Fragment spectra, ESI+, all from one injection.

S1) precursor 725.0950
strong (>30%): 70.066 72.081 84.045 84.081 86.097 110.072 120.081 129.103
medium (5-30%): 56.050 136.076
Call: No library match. No confident formula. By mass alone: 86.097 C5H12N+, 84.081 C5H10N+, 70.066 C4H8N+. Commonly read as 86.097 (leucine or isoleucine immonium), 84.081 (lysine or pipecolate immonium), 70.066 (proline immonium), though other structures fit. Retention 2.5 min.

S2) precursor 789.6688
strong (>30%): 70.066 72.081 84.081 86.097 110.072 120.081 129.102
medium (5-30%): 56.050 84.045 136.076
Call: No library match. No confident formula. By mass alone: 86.097 C5H12N+, 84.081 C5H10N+, 70.066 C4H8N+. Commonly read as 84.081 (lysine or pipecolate immonium), 70.066 (proline immonium), though other structures fit. Retention 2.6 min.

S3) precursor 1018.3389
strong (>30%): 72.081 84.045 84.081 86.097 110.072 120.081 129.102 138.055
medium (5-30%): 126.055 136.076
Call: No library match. No confident formula. By mass alone: 120.081 C8H10N+, 86.097 C5H12N+, 84.081 C5H10N+. Commonly read as 120.081 (phenylalanine immonium), 86.097 (leucine or isoleucine immonium), 84.081 (lysine or pipecolate immonium), though other structures fit. Retention 2.6 min.

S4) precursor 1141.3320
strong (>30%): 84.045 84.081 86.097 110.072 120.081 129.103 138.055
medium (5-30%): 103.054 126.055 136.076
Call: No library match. No confident formula. By mass alone: 120.081 C8H10N+, 86.097 C5H12N+, 84.081 C5H10N+. Commonly read as 120.081 (phenylalanine immonium), 84.081 (lysine or pipecolate immonium), though other structures fit. Retention 5.7 min.

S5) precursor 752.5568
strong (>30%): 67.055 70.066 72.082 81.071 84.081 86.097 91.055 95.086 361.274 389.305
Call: Ion formula probably C43H79NO7P+. Likely class: Glycerophospholipids. Retention 5.8 min.

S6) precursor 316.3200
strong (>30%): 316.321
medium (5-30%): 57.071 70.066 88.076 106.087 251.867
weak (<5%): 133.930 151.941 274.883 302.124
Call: Likely formula C19H41NO2 ([M+H]+, ion C19H42NO2+). This scan alone may not settle the call. Retention 5.8 min.
Possible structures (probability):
  2-[2-hydroxyethyl(pentadecyl)amino]ethanol, CCCCCCCCCCCCCCCN(CCO)CCO as [M+H]+: 0.31
  Methyl stearate, CCCCCCCCCCCCCCCCCC(=O)OC as [M+NH4]+: 0.11
  FA 19:0, CCCCCCCCCCCCCCCCCCC(=O)O as [M+NH4]+: 0.11
  something else: 0.47

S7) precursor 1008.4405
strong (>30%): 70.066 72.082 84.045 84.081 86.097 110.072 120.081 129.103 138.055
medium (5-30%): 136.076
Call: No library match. No confident formula. By mass alone: 86.097 C5H12N+, 84.081 C5H10N+, 70.066 C4H8N+. Commonly read as 84.081 (lysine or pipecolate immonium), 70.066 (proline immonium), though other structures fit. Retention 5.9 min.

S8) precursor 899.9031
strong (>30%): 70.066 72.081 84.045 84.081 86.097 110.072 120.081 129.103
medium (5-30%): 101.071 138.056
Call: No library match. No confident formula. By mass alone: 86.097 C5H12N+, 84.081 C5H10N+, 70.066 C4H8N+. Commonly read as 86.097 (leucine or isoleucine immonium), 84.081 (lysine or pipecolate immonium), 70.066 (proline immonium), though other structures fit. Retention 5.9 min.

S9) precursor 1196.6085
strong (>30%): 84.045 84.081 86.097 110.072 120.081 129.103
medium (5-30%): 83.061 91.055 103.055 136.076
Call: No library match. No confident formula. By mass alone: 120.081 C8H10N+, 86.097 C5H12N+, 84.081 C5H10N+. Commonly read as 120.081 (phenylalanine immonium), 86.097 (leucine or isoleucine immonium), 84.081 (lysine or pipecolate immonium), though other structures fit. Retention 5.9 min.

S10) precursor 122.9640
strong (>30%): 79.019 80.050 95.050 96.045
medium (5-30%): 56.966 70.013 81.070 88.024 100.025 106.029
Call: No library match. No confident formula. Retention 6.0 min.

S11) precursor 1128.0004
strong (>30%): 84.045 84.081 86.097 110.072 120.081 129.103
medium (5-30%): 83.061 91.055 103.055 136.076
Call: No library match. No confident formula. By mass alone: 120.081 C8H10N+, 86.097 C5H12N+, 84.081 C5H10N+. Commonly read as 120.081 (phenylalanine immonium), 86.097 (leucine or isoleucine immonium), 84.081 (lysine or pipecolate immonium), though other structures fit. Retention 6.0 min.

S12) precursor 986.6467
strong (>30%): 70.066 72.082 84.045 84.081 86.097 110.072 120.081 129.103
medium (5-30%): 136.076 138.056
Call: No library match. No confident formula. By mass alone: 86.097 C5H12N+, 84.081 C5H10N+, 70.066 C4H8N+. Commonly read as 86.097 (leucine or isoleucine immonium), 84.081 (lysine or pipecolate immonium), 70.066 (proline immonium), though other structures fit. Retention 6.0 min.

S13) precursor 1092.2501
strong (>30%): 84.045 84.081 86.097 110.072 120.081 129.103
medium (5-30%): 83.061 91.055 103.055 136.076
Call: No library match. No confident formula. By mass alone: 120.081 C8H10N+, 86.097 C5H12N+, 84.081 C5H10N+. Commonly read as 120.081 (phenylalanine immonium), 86.097 (leucine or isoleucine immonium), 84.081 (lysine or pipecolate immonium), though other structures fit. Retention 6.0 min.

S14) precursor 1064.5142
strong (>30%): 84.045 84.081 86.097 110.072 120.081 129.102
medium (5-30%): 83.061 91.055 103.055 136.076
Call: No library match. No confident formula. By mass alone: 120.081 C8H10N+, 86.097 C5H12N+, 84.081 C5H10N+. Commonly read as 120.081 (phenylalanine immonium), 86.097 (leucine or isoleucine immonium), 84.081 (lysine or pipecolate immonium), though other structures fit. Retention 6.1 min.

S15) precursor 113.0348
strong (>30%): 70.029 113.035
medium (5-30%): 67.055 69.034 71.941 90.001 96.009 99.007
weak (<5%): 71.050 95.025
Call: Likely Uracil, O=c1cc[nH]c(=O)[nH]1 (C4H4N2O2, [M+H]+). Retention 7.5 min.
Possible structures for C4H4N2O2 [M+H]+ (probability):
  Uracil, O=c1cc[nH]c(=O)[nH]1: 0.73
  something else: 0.27

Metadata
Species: Mus musculus
Mass spectrometer: Q Exactive Plus
Latitude and longitude as deposited: 35.19 N, 97.44 W
Treatment: influenza A virus infection
Extract: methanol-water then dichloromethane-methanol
Health: influenza
Method: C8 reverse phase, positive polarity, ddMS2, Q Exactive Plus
Material: lung tissue
Study: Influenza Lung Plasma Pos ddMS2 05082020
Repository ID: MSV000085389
